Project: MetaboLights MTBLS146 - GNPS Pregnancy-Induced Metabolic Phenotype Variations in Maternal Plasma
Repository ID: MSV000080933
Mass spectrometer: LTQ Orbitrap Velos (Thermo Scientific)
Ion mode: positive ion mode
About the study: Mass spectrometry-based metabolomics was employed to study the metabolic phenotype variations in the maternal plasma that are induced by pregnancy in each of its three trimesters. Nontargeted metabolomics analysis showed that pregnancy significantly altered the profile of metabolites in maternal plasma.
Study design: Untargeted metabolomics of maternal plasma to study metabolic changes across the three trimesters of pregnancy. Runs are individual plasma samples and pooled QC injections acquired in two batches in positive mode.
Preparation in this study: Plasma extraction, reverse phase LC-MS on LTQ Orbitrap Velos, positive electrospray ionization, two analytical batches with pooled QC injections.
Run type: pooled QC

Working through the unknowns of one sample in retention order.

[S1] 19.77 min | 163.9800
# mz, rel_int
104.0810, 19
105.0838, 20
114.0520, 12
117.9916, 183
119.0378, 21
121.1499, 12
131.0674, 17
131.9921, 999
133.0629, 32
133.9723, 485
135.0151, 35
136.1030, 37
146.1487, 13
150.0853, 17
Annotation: Likely inorganic or metal-containing ion. A better scan would help confirm this. Confidence 0.78.

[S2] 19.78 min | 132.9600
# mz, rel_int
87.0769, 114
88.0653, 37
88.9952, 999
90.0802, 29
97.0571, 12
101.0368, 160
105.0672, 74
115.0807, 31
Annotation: Likely inorganic or metal-containing ion. A better scan would help confirm this. Confidence 0.78.

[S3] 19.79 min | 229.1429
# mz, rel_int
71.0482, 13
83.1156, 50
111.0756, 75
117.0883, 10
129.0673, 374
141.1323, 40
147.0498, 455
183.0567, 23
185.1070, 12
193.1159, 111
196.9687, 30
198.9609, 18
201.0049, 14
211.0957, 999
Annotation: Tentative composition C12H21O4+. A better scan would help confirm this. Some main peaks are unassigned, so the spectrum may be mixed.

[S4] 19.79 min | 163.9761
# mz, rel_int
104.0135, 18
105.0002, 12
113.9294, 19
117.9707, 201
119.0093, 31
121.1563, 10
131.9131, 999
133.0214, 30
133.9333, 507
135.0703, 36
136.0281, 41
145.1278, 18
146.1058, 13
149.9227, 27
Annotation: Likely inorganic or metal-containing ion. A better scan would help confirm this. Confidence 0.65.

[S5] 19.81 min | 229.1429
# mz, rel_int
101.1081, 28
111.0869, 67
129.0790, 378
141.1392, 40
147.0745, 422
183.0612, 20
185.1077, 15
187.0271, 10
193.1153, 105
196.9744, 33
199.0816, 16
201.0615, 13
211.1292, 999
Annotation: Tentative composition C12H21O4+. A better scan would help confirm this.

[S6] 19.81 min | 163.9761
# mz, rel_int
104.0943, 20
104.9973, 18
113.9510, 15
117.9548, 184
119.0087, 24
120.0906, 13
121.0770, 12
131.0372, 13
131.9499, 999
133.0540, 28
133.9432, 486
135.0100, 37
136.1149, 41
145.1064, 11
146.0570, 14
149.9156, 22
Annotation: Likely inorganic or metal-containing ion. A better scan would help confirm this. Confidence 0.73.

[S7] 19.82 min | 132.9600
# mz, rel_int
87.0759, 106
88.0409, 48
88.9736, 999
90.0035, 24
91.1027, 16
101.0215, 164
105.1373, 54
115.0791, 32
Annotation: Likely inorganic or metal-containing ion. A better scan would help confirm this. Confidence 0.78.

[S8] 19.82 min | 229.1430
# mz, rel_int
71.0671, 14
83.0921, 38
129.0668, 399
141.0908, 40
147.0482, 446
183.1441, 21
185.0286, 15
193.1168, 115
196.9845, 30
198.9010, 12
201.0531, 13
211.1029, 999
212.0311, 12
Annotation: Tentative composition C12H21O4+. A better scan would help confirm this. Some main peaks are unassigned, so the spectrum may be mixed.

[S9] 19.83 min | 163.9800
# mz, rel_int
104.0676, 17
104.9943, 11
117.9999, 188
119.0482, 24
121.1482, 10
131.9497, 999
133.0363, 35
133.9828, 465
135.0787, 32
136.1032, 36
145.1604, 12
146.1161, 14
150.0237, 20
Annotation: Reads as iron adduct ion (FeC6H6NO+). Confidence 0.90.

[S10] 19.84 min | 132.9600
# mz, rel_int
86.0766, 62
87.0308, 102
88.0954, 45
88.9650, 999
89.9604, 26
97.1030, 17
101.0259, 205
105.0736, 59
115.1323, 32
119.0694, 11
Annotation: Likely inorganic or metal-containing ion. A better scan would help confirm this. Confidence 0.78.

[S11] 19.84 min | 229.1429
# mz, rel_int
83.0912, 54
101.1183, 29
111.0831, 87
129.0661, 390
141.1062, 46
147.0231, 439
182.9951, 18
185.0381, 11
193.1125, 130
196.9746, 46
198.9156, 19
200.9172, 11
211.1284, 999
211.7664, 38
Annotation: Tentative composition C12H21O4+. A better scan would help confirm this.

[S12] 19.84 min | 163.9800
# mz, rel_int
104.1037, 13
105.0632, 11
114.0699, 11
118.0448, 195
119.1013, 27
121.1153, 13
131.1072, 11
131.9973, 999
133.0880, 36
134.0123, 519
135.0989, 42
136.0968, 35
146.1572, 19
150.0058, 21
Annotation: Likely inorganic or metal-containing ion. A better scan would help confirm this. Confidence 0.78.

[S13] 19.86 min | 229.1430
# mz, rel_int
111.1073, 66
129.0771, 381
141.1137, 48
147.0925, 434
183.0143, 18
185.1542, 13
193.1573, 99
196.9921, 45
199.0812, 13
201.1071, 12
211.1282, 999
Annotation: Tentative composition C12H21O4+. A better scan would help confirm this. Some main peaks are unassigned, so the spectrum may be mixed.

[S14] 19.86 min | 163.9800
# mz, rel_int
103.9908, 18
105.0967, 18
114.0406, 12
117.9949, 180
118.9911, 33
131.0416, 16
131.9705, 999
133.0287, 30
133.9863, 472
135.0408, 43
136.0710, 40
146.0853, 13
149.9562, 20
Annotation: Likely inorganic or metal-containing ion. A better scan would help confirm this. Confidence 0.78.

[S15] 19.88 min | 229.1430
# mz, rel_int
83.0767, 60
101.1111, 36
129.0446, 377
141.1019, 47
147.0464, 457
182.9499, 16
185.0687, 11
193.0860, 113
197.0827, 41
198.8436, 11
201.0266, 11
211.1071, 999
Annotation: Tentative composition C12H21O4+. A better scan would help confirm this. Some main peaks are unassigned, so the spectrum may be mixed.

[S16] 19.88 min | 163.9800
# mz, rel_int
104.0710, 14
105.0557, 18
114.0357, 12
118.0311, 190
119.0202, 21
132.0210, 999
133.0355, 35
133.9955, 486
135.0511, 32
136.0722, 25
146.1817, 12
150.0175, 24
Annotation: Likely inorganic or metal-containing ion. A better scan would help confirm this. Confidence 0.78.

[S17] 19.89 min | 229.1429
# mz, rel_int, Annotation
111.1151, 76, 
129.0792, 348, 
141.0823, 49, 
147.0974, 401, 
183.0003, 19, 
185.1204, 15, 
193.1427, 113, 
197.0327, 43, 
198.9003, 17, 
201.0847, 15, 
211.1343, 999, C12H19O3+ (H2O lost)
Annotation: Tentative composition C12H21O4+. A better scan would help confirm this. Confidence 0.83.

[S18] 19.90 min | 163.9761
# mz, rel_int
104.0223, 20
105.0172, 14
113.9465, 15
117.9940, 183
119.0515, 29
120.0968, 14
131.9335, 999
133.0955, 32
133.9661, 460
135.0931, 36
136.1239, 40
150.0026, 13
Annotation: Likely inorganic or metal-containing ion. A better scan would help confirm this. Confidence 0.61.

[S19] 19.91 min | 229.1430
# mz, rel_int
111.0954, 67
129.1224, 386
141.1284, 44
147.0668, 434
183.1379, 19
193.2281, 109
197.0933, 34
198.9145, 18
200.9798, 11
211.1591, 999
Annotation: Ion formula C12H21O4+; adduct and structure open. A better scan would help confirm this. Some main peaks are unassigned, so the spectrum may be mixed.
